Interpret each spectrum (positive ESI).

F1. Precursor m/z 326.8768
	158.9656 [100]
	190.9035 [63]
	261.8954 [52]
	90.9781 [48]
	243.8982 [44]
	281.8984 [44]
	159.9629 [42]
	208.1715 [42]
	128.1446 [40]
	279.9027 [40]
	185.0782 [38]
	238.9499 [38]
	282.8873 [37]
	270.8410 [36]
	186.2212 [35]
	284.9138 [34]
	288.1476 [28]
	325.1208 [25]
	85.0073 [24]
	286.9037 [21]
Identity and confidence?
Likely inorganic or metal-containing ion. A better scan would help confirm this. Estimated probability 0.78. RT = 581 s

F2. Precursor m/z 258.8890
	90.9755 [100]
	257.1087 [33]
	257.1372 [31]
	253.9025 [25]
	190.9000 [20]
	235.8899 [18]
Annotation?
Likely inorganic or metal-containing ion. Estimated probability 0.80. RT = 584 s

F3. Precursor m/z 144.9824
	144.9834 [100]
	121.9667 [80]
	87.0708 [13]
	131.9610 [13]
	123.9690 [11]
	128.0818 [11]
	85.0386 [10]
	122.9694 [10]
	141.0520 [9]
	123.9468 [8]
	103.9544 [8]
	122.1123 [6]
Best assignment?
Tentative composition C5H2N2NaS+. A better scan would help confirm this. Some main peaks are unassigned, so the spectrum may be mixed. RT = 593 s

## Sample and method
Organism: Homo sapiens
Acquired on: maXis
Material: skin swab, Face
Time: week 5.5
Treatment: common beauty products applied
Clinical group: healthy
Method: C18 positive ESI, maXis Q-TOF
Title: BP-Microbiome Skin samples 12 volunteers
